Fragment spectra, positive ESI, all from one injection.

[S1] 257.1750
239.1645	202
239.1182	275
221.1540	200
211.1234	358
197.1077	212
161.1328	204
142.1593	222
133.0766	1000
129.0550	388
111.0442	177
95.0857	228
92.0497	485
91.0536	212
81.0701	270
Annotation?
Tentative composition C14H25O4+. Retention 7.0 min.

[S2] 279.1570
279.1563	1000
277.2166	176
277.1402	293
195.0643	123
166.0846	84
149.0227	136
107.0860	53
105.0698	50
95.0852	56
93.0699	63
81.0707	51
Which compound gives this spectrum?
Ion C14H24NaO4+, likely [M+Na]+ of C14H24O4; structure open. Retention 7.0 min.

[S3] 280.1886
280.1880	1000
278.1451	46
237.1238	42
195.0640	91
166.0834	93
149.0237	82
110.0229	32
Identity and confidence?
The ion is C14H27NNaO3+. A better scan would help confirm this. Retention 7.0 min.

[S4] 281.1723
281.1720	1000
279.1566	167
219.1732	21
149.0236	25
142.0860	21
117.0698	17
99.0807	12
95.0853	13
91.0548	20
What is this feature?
Ion C14H26NaO4+, likely [M+Na]+ of C14H26O4; structure open. Retention 7.2 min.

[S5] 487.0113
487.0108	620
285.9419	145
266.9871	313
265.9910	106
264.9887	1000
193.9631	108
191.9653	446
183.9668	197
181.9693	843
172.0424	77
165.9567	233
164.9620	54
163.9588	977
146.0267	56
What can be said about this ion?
Likely inorganic or metal-containing ion. Estimated probability 0.80. Retention 7.4 min.

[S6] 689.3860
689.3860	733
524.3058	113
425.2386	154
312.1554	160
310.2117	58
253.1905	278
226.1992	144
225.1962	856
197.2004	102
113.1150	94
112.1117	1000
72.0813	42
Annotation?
Ion C34H53N6O9+, likely [M+H]+ of C34H52N6O9; structure open. Estimated probability 0.84. Retention 7.4 min.
Peak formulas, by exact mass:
- 689.3860 C34H53N6O9+ precursor
- 425.2386 C20H33N4O6+
- 312.1554 C14H22N3O5+
- 253.1905 C14H25N2O2+
- 225.1962 C13H25N2O+
- 197.2004 C12H25N2+
- 112.1117 C7H14N+
- 72.0813 C4H10N+

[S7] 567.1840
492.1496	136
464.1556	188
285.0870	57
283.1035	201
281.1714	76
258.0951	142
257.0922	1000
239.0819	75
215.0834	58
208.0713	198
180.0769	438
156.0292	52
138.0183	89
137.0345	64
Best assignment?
Tentative composition C26H27N6O9+. Estimated probability 0.59. Retention 7.4 min.
Peak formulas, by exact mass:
- 464.1556 C23H22N5O6+
- 285.0870 C15H13N2O4+
- 257.0922 C14H13N2O3+
- 239.0819 C14H11N2O2+
- 208.0713 C9H10N3O3+
- 180.0769 C8H10N3O2+
- 156.0292 C6H6NO4+
- 138.0183 C6H4NO3+
- 137.0345 C6H5N2O2+

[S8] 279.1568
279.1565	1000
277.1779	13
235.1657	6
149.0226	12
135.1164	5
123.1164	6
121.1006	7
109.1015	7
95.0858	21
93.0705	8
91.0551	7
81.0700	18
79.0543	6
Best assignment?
Ion C14H24NaO4+, likely [M+Na]+ of C14H24O4; structure open. Estimated probability 0.83. Retention 7.5 min.
Peak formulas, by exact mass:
- 279.1565 C14H24NaO4+ precursor
- 135.1164 C10H15+
- 123.1164 C9H15+
- 121.1006 C9H13+
- 109.1015 C8H13+
- 95.0858 C7H11+
- 93.0705 C7H9+
- 91.0551 C7H7+
- 81.0700 C6H9+
- 79.0543 C6H7+

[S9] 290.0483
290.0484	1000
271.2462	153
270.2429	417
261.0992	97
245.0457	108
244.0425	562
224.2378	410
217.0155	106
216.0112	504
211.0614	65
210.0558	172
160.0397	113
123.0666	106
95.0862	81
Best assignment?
The ion is C14H12NO4S+. A better scan would help confirm this. Retention 7.5 min.

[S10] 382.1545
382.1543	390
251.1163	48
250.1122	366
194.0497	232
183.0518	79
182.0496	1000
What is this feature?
Likely CSc1nc(NCC=C(C)C)c2ncn(C3OC(CO)C(O)C3O)c2n1 (C16H23N5O4S, [M+H]+). Estimated probability 0.74. Retention 7.5 min.
Possible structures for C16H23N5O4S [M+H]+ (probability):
- 0.74 CSc1nc(NCC=C(C)C)c2ncn(C3OC(CO)C(O)C3O)c2n1
- 0.26 none of these
Peak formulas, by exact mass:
- 382.1543 C16H24N5O4S+ precursor
- 250.1122 C11H16N5S+
- 194.0497 C7H8N5S+
- 182.0496 C6H8N5S+

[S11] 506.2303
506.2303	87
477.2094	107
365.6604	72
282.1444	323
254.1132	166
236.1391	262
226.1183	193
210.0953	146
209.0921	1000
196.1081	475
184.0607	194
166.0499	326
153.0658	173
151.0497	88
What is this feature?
Small ions: 153.0658 C7H9N2O2+. Formula: undetermined. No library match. Retention 7.6 min.

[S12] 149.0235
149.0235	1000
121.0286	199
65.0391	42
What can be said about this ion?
The ion is C8H5O3+. Estimated probability 1.00. Retention 7.6 min.
Peak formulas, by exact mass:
- 149.0235 C8H5O3+ precursor
- 121.0286 C7H5O2+ (CO lost)
- 65.0391 C5H5+ (C3O3 lost)

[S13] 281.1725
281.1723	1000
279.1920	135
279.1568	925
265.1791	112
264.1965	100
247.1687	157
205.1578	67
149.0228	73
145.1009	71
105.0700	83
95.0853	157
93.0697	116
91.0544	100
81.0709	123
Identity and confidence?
Ion C14H26NaO4+, likely [M+Na]+ of C14H26O4; structure open. Retention 7.6 min.

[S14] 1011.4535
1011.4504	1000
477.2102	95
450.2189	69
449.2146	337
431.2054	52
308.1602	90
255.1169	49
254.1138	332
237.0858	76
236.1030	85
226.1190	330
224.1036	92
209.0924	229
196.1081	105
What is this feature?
Formula: undetermined. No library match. Retention 7.6 min.

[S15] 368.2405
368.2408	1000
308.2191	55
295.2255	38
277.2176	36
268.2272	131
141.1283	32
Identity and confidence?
Tentative composition C18H35NNaO5+. Estimated probability 0.56. Retention 7.7 min.
Peak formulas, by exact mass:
- 368.2408 C18H35NNaO5+ precursor
- 308.2191 C16H31NNaO3+ (C2H4O2 lost)
- 295.2255 C16H32NaO3+ (C2H3NO2 lost)
- 268.2272 C16H30NO2+
- 141.1283 C9H17O+

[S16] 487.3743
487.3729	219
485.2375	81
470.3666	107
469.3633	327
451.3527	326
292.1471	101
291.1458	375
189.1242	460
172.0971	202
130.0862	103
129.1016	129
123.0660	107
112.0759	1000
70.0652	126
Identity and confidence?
Ion C26H51N2O6+, likely [M+H]+ of C26H50N2O6; structure open. Estimated probability 0.85. Retention 7.9 min.
Peak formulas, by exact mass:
- 487.3729 C26H51N2O6+ precursor
- 469.3633 C26H49N2O5+ (H2O lost)
- 451.3527 C26H47N2O4+ (2 H2O lost)
- 189.1242 C8H17N2O3+
- 172.0971 C8H14NO3+
- 130.0862 C6H12NO2+
- 129.1016 C6H13N2O+
- 123.0660 C4H11O4+
- 112.0759 C6H10NO+
- 70.0652 C4H8N+

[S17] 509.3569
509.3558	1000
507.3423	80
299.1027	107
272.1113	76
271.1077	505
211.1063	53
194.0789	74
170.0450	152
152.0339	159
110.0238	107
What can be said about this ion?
Tentative composition C26H50N2NaO6+. This ion alone may not settle the call. Retention 8.0 min.

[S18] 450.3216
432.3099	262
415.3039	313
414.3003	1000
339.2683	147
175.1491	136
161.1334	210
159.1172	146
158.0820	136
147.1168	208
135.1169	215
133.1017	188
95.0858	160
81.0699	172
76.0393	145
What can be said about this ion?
Likely Glycoursodeoxycholic acid, CC(CCC(=O)NCC(=O)O)C1CCC2C3C(O)CC4CC(O)CCC4(C)C3CCC12C or a close isomer (C26H43NO5, [M+H]+). Likely class: Steroids and steroid derivatives. Estimated probability 0.88. Retention 8.3 min.
Possible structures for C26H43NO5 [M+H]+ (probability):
- 0.09 Glycohyodeoxycholic acid, CC(CCC(=O)NCC(=O)O)C1CCC2C3CC(O)C4CC(O)CCC4(C)C3CCC12C
- 0.04 glycodeoxycholic acid, CC(CCC(=O)NCC(=O)O)C1CCC2C3CCC4CC(O)CCC4(C)C3CC(O)C12C
- 0.04 Glycoursodeoxycholic acid, CC(CCC(=O)NCC(=O)O)C1CCC2C3C(O)CC4CC(O)CCC4(C)C3CCC12C
- 0.83 none of these
Peak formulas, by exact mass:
- 432.3099 C26H42NO4+ (H2O lost)
- 414.3003 C26H40NO3+ (2 H2O lost)
- 339.2683 C24H35O+
- 175.1491 C13H19+
- 161.1334 C12H17+
- 159.1172 C12H15+
- 158.0820 C7H12NO3+
- 147.1168 C11H15+
- 135.1169 C10H15+
- 133.1017 C10H13+
- 95.0858 C7H11+
- 81.0699 C6H9+
- 76.0393 C2H6NO2+

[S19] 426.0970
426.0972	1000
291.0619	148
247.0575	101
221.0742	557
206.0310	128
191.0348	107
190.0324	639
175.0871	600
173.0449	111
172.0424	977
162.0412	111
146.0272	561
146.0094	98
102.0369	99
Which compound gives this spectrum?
Ion C18H24N3O3S3+, likely [M+H]+ of C18H23N3O3S3; structure open. Estimated probability 0.78. Retention 8.4 min.
Possible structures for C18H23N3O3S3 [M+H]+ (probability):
- 0.15 CN1C(C(=O)O)CSC1C1CSC(C2CSC(c3ccccc3O)=N2)N1C (in silico)
- 0.85 none of these
Peak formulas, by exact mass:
- 426.0972 C18H24N3O3S3+ precursor
- 291.0619 C14H15N2OS2+
- 221.0742 C11H13N2OS+
- 206.0310 C7H12NO2S2+
- 190.0324 C10H8NOS+
- 175.0871 C10H11N2O+
- 172.0424 C7H10NO2S+
- 162.0412 C6H12NS2+
- 146.0272 C5H8NO2S+
- 146.0094 C5H8NS2+
- 102.0369 C4H8NS+

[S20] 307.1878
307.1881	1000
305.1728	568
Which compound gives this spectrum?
Tentative composition C16H28NaO4+. A better scan would help confirm this. Retention 8.5 min.

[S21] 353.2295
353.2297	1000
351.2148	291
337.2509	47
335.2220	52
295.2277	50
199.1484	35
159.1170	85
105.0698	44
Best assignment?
Tentative composition C18H34NaO5+. Retention 8.5 min.

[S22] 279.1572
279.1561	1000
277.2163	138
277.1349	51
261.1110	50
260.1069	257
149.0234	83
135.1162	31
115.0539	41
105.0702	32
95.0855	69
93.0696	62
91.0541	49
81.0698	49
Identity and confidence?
Tentative composition C14H24NaO4+. The call may need more than this one scan. Retention 8.6 min.

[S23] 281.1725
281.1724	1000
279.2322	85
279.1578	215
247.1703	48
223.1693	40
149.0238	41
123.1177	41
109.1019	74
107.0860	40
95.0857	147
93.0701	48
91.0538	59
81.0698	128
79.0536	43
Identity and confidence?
Ion C14H26NaO4+, likely [M+Na]+ of C14H26O4; structure open. Estimated probability 0.97. Retention 8.7 min.
Possible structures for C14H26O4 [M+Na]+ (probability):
- 0.39 Tetradecanedioic acid, O=C(O)CCCCCCCCCCCCC(=O)O
- 0.61 none of these
Peak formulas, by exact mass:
- 281.1724 C14H26NaO4+ precursor
- 223.1693 C14H23O2+ (H3NaO2 lost)
- 123.1177 C9H15+
- 109.1019 C8H13+
- 107.0860 C8H11+
- 95.0857 C7H11+
- 93.0701 C7H9+
- 91.0538 C7H7+
- 81.0698 C6H9+
- 79.0536 C6H7+

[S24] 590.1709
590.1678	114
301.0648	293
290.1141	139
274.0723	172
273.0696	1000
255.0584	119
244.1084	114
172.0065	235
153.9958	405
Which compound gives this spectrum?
Tentative composition C29H28N5O7S+. Estimated probability 0.61. Retention 8.9 min.
Peak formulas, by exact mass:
- 590.1678 C29H28N5O7S+ precursor
- 255.0584 C14H11N2OS+
- 172.0065 C6H6NO3S+
- 153.9958 C6H4NO2S+

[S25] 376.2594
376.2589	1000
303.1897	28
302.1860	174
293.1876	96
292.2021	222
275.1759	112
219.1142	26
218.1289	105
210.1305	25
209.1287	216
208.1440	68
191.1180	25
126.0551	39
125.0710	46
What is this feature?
Likely CC(C)(C)C(=O)Nc1cc(NC(=O)C(C)(C)C)cc(NC(=O)C(C)(C)C)c1 (C21H33N3O3, [M+H]+). Likely class: Benzene and substituted derivatives. Estimated probability 0.71. Retention 9.5 min.
Possible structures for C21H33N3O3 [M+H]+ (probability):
- 0.71 CC(C)(C)C(=O)Nc1cc(NC(=O)C(C)(C)C)cc(NC(=O)C(C)(C)C)c1
- 0.29 none of these
Peak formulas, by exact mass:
- 376.2589 C21H34N3O3+ precursor
- 302.1860 C17H24N3O2+ (C4H10O lost)
- 292.2021 C16H26N3O2+ (C5H8O lost)
- 275.1759 C16H23N2O2+
- 218.1289 C12H16N3O+
- 209.1287 C11H17N2O2+
- 208.1440 C11H18N3O+
- 191.1180 C11H15N2O+
- 126.0551 C6H8NO2+
- 125.0710 C6H9N2O+

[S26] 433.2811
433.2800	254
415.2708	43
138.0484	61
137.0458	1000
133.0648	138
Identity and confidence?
Tentative composition C23H37N4O4+. Estimated probability 0.61. Retention 9.8 min.
Peak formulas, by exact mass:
- 433.2800 C23H37N4O4+ precursor
- 415.2708 C23H35N4O3+ (H2O lost)
- 137.0458 C5H5N4O+
- 133.0648 C9H9O+

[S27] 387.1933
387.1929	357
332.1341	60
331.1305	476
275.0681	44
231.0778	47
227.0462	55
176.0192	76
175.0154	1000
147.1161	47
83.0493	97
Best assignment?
Precursor loses C4H8 to 331.1305. Tentative formulas, best first: C19H32O6P+, score 0.57; C24H28NaO3+, score 0.10. Top candidate: [M+H]+ of C19H31O6P. Assuming C19H32O6P+: peaks explained: 331.1305 C15H24O6P+, 275.0681 C11H16O6P+, 231.0778 C10H16O4P+, 227.0462 C10H12O4P+, 175.0154 C6H8O4P+, 147.1161 C11H15+, 83.0493 C5H7O+. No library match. Retention 9.9 min.

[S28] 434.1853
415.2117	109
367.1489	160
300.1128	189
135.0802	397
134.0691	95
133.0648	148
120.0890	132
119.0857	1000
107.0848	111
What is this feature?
Small ions: 135.0802 C9H11O+, 119.0857 C9H11+. Formula: undetermined. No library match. Retention 10.2 min.

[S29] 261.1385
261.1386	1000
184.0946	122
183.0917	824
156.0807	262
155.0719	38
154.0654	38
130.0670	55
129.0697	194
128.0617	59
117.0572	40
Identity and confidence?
[M+H]+ of C18H16N2; a weak lead is 2,5-dibenzylpyrazine, c1ccc(Cc2cnc(Cc3ccccc3)cn2)cc1 or something close to it. Estimated probability 0.58. Retention 10.3 min.
Possible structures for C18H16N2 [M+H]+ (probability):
- 0.37 2,5-dibenzylpyrazine, c1ccc(Cc2cnc(Cc3ccccc3)cn2)cc1
- 0.04 4,6-dibenzylpyrimidine, c1ccc(Cc2cc(Cc3ccccc3)ncn2)cc1
- 0.59 none of these
Peak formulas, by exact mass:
- 261.1386 C18H17N2+ precursor
- 183.0917 C12H11N2+ (C6H6 lost)
- 156.0807 C11H10N+
- 154.0654 C11H8N+
- 129.0697 C10H9+

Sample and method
Source: Burkholderia cenocepacia
MS platform: impact II
Preparation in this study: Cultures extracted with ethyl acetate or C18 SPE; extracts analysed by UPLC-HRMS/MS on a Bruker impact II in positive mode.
Sample metadata: genotype: wild type; method: positive mode, impact II; strain: K56-2; medium: synthetic CF sputum medium (SCFM2)
Title: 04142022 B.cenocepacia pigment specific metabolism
